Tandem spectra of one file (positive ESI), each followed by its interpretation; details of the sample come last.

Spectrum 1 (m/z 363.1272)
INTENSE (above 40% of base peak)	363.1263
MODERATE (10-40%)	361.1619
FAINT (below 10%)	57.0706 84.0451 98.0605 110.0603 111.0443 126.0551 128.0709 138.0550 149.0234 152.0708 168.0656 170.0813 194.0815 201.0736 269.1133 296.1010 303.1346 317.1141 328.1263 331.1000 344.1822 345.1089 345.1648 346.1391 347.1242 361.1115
Precursor loses CH4O to 331.1000. Low-mass fragments fit 98.0605 C5H8NO+, 84.0451 C4H6NO+, 57.0706 C4H9+. No formula scored well. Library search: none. Retention 1.8 min.

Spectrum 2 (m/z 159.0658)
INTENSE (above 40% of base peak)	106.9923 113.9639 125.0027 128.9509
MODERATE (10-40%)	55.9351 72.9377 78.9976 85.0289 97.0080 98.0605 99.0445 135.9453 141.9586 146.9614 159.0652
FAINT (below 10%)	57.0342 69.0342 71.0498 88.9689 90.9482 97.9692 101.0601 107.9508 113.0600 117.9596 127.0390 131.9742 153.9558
Tentative composition C7H11O4+. Another ion of the same compound would help confirm this. Some main peaks are unassigned, so the spectrum may be mixed. Retention 1.7 min.

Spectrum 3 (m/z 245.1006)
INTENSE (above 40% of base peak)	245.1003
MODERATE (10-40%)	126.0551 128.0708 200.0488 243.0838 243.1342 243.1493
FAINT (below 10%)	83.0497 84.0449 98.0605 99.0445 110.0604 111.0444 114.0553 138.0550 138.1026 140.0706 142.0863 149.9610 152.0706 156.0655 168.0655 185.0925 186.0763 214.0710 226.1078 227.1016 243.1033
Low-mass fragments fit 138.1026 C7H12N3+, 114.0553 C5H8NO2+, 99.0445 C5H7O2+, 98.0605 C5H8NO+, 84.0449 C4H6NO+, 83.0497 C5H7O+. No formula scored well. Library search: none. Retention 1.8 min.

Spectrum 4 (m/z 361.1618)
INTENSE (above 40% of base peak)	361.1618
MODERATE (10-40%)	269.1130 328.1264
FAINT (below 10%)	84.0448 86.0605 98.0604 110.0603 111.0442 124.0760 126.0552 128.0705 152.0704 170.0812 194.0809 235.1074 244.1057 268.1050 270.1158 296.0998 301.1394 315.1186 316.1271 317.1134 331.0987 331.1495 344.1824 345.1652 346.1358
C15H25N2O8+; most likely C15H24N2O8 as [M+H]+. No structure assigned. Retention 1.8 min.
Assigned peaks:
361.1618 C15H25N2O8+ (precursor)
331.1495 C14H23N2O7+
328.1264 C14H20N2O7+•
316.1271 C13H20N2O7+•
315.1186 C13H19N2O7+
301.1394 C13H21N2O6+
296.0998 C13H16N2O6+•
269.1130 C12H17N2O5+
268.1050 C9H18NO8+
244.1057 C10H16N2O5+•
235.1074 C12H15N2O3+
194.0809 C10H12NO3+
170.0812 C8H12NO3+
152.0704 C8H10NO2+
128.0705 C6H10NO2+
126.0552 C6H8NO2+
124.0760 C7H10NO+
111.0442 C6H7O2+
110.0603 C6H8NO+
98.0604 C5H8NO+
86.0605 C4H8NO+
84.0448 C4H6NO+

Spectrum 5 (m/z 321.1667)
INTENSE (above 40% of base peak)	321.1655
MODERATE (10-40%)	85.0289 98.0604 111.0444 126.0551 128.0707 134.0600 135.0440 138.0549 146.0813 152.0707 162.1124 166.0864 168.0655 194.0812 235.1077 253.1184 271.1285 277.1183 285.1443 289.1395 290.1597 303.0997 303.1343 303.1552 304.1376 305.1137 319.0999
C13H25N2O7+; most likely C13H24N2O7 as [M+H]+. No structure assigned. Retention 1.8 min.
Assigned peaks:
321.1655 C13H25N2O7+ (precursor)
303.1552 C13H23N2O6+
289.1395 C12H21N2O6+
285.1443 C13H21N2O5+
271.1285 C12H19N2O5+
253.1184 C12H17N2O4+
235.1077 C12H15N2O3+
194.0812 C10H12NO3+
168.0655 C8H10NO3+
166.0864 C9H12NO2+
162.1124 C7H16NO3+
152.0707 C8H10NO2+
146.0813 C6H12NO3+
138.0549 C7H8NO2+
135.0440 C8H7O2+
134.0600 C8H8NO+
128.0707 C6H10NO2+
126.0551 C6H8NO2+
111.0444 C6H7O2+
98.0604 C5H8NO+
85.0289 C4H5O2+

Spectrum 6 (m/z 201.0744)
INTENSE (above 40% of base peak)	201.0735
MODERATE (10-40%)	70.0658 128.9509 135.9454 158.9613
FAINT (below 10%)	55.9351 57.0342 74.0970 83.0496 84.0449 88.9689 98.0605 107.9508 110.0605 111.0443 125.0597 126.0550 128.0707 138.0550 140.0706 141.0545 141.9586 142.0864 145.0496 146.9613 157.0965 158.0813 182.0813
Low-mass fragments fit 110.0605 C6H8NO+, 98.0605 C5H8NO+, 84.0449 C4H6NO+, 83.0496 C5H7O+, 70.0658 C4H8N+, 57.0342 C3H5O+. No formula scored well. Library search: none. Retention 1.8 min.

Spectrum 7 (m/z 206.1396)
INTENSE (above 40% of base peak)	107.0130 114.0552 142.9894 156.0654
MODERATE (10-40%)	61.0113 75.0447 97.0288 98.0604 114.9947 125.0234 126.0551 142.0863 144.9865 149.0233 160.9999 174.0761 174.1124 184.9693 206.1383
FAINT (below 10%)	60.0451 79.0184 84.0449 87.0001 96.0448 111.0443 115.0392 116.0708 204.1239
C9H20NO4+; most likely C9H19NO4 as [M+H]+. No structure assigned. Some main peaks are unassigned, so the spectrum may be mixed. Retention 1.7 min.

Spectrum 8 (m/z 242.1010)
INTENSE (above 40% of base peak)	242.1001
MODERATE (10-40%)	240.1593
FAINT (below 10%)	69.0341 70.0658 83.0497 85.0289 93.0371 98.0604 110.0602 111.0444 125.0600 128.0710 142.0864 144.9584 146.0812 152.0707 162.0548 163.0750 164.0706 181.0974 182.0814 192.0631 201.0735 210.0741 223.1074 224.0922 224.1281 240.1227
The ion is C9H17NNaO5+. Another ion of the same compound would help confirm this. Retention 1.7 min.

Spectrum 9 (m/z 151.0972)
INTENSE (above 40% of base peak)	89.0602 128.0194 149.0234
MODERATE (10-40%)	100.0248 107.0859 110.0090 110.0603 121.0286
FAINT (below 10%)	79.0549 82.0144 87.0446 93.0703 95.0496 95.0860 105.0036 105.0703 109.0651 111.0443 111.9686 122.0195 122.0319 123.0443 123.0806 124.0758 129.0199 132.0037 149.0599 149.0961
C6H15O4+; most likely C6H14O4 as [M+H]+. No structure assigned. Retention 1.7 min.

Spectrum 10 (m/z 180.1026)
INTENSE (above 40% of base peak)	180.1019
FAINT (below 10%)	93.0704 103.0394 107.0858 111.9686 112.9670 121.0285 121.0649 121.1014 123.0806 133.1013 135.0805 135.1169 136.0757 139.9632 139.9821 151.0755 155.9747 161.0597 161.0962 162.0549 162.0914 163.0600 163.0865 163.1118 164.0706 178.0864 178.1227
C10H14NO2+; most likely C10H13NO2 as [M+H]+. No structure assigned. Retention 1.7 min.

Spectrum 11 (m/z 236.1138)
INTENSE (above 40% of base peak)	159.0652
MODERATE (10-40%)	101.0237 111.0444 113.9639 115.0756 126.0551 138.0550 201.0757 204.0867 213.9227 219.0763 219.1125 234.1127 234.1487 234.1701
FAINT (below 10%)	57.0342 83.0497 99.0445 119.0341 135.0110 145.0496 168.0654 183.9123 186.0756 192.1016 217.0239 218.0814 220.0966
Tentative composition C9H18NO6+. Retention 1.8 min.
Assigned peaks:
204.0867 C8H14NO5+
201.0757 C9H13O5+
168.0654 C8H10NO3+
159.0652 C7H11O4+
145.0496 C6H9O4+
138.0550 C7H8NO2+
126.0551 C6H8NO2+
119.0341 C4H7O4+
115.0756 C6H11O2+
111.0444 C6H7O2+
101.0237 C4H5O3+
99.0445 C5H7O2+
83.0497 C5H7O+
57.0342 C3H5O+
Chance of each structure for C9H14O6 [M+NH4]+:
0.24 triacetin, CC(=O)OCC(COC(C)=O)OC(C)=O
0.76 none of these

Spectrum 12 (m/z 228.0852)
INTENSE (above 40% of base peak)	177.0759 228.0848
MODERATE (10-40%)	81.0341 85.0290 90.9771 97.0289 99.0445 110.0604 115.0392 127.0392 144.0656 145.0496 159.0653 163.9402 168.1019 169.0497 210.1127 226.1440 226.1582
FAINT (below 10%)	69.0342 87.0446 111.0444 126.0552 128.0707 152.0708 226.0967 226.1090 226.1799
C8H15NNaO5+; most likely C8H15NO5 as [M+Na]+. No structure assigned. Another ion of the same compound would help confirm this. Retention 1.7 min.
Assigned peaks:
228.0848 C8H15NNaO5+ (precursor)
177.0759 C7H13O5+
169.0497 C8H9O4+
159.0653 C7H11O4+
152.0708 C8H10NO2+
145.0496 C6H9O4+
144.0656 C6H10NO3+
128.0707 C6H10NO2+
127.0392 C6H7O3+
126.0552 C6H8NO2+
115.0392 C5H7O3+
111.0444 C6H7O2+
110.0604 C6H8NO+
99.0445 C5H7O2+
97.0289 C5H5O2+
87.0446 C4H7O2+
85.0290 C4H5O2+
81.0341 C5H5O+
69.0342 C4H5O+

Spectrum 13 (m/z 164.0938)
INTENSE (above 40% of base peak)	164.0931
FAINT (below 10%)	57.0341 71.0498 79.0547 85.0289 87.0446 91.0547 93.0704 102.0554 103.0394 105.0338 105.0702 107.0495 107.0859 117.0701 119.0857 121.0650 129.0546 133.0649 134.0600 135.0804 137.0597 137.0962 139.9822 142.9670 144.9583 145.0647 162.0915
Low-mass fragments fit 119.0857 C9H11+, 117.0701 C9H9+, 107.0859 C8H11+, 105.0702 C8H9+, 103.0394 C4H7O3+, 102.0554 C4H8NO2+, 93.0704 C7H9+, 91.0547 C7H7+, 87.0446 C4H7O2+, 71.0498 C4H7O+, 57.0341 C3H5O+. No formula scored well. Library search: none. Retention 1.7 min.

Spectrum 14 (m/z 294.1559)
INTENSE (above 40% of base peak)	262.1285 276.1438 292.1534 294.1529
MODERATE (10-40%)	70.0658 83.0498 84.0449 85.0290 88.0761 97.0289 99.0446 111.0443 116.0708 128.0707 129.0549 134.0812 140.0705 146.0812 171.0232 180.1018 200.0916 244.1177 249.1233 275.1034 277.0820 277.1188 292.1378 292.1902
Tentative composition C12H24NO7+. Retention 1.7 min.
Assigned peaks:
294.1529 C12H24NO7+ (precursor)
276.1438 C12H22NO6+
262.1285 C11H20NO6+
244.1177 C11H18NO5+
200.0916 C9H14NO4+
180.1018 C10H14NO2+
146.0812 C6H12NO3+
140.0705 C7H10NO2+
134.0812 C5H12NO3+
129.0549 C6H9O3+
128.0707 C6H10NO2+
116.0708 C5H10NO2+
111.0443 C6H7O2+
99.0446 C5H7O2+
97.0289 C5H5O2+
88.0761 C4H10NO+
85.0290 C4H5O2+
84.0449 C4H6NO+
83.0498 C5H7O+
70.0658 C4H8N+
Chance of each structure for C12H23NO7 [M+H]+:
0.20 COC1OC(C)C(NC(=O)C(O)CCO)C(O)C1OC
0.17 COC1OC(CO)C(O)C(O)C1CC1NCC(O)C1O
0.06 COC1OC(C)C(NC(=O)C(O)CCO)C(OC)C1O
0.03 COC1OC(CO)C(O)C(C(O)C2CC(O)CN2)C1O
0.54 none of these

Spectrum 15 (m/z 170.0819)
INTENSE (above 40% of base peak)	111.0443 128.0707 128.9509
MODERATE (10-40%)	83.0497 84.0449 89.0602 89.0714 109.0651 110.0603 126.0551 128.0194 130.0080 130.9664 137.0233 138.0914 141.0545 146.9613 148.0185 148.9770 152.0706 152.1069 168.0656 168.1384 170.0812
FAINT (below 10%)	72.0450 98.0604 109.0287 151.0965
The ion is C8H12NO3+. May be an in-source fragment. Retention 1.7 min.

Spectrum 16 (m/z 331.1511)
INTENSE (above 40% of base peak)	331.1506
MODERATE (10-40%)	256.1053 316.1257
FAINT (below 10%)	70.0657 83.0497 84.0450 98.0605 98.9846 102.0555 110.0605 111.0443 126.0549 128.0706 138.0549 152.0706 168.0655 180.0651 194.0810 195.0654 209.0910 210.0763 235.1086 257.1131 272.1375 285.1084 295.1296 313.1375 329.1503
C14H23N2O7+; most likely C14H22N2O7 as [M+H]+. No structure assigned. Retention 1.8 min.
Assigned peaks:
331.1506 C14H23N2O7+ (precursor)
295.1296 C14H19N2O5+
285.1084 C12H17N2O6+
272.1375 C12H20N2O5+•
257.1131 C11H17N2O5+
256.1053 C11H16N2O5+•
235.1086 C12H15N2O3+
210.0763 C10H12NO4+
195.0654 C10H11O4+
194.0810 C10H12NO3+
168.0655 C8H10NO3+
152.0706 C8H10NO2+
138.0549 C7H8NO2+
128.0706 C6H10NO2+
126.0549 C6H8NO2+
111.0443 C6H7O2+
110.0605 C6H8NO+
102.0555 C4H8NO2+
98.0605 C5H8NO+
84.0450 C4H6NO+
83.0497 C5H7O+
70.0657 C4H8N+

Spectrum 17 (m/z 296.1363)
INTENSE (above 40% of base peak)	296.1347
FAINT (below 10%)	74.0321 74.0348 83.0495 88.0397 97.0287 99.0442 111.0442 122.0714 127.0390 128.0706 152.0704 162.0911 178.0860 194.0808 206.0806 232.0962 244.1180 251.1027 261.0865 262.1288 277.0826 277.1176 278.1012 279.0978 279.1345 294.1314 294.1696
Tentative composition C11H22NO8+. Another ion of the same compound would help confirm this. Retention 1.8 min.

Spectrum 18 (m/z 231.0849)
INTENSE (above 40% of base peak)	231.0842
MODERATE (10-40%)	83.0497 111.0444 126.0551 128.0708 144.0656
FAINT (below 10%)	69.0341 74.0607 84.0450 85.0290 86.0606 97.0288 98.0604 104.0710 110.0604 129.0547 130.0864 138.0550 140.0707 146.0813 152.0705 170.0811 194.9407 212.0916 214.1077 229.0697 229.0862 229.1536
The ion is C8H16NaO6+. Another ion of the same compound would help confirm this. Retention 1.7 min.

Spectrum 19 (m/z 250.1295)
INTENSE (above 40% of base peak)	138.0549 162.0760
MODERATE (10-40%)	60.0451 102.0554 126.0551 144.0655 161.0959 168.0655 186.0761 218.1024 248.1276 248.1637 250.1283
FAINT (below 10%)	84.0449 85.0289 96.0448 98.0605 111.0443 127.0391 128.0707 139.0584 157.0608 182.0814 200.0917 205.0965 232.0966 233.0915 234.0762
C10H20NO6+; most likely C10H19NO6 as [M+H]+. No structure assigned. Likely class: Organooxygen compounds. Retention 1.7 min.
Assigned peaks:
250.1283 C10H20NO6+ (precursor)
218.1024 C9H16NO5+
200.0917 C9H14NO4+
186.0761 C8H12NO4+
182.0814 C9H12NO3+
168.0655 C8H10NO3+
162.0760 C6H12NO4+
144.0655 C6H10NO3+
138.0549 C7H8NO2+
128.0707 C6H10NO2+
127.0391 C6H7O3+
126.0551 C6H8NO2+
111.0443 C6H7O2+
102.0554 C4H8NO2+
98.0605 C5H8NO+
96.0448 C5H6NO+
85.0289 C4H5O2+
84.0449 C4H6NO+
60.0451 C2H6NO+

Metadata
Listed for the study as a whole: Synechococcus, environmental samples
Mass spectrometer: Q Exactive HF-X
Preparation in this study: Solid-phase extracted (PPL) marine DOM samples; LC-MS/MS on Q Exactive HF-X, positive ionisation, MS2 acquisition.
Method: positive mode, MS2, Q Exactive HF-X
Project: DOM Interlab-LCMS 2021 - lab 18
Keywords: DOM, Interlab LCMS
Repository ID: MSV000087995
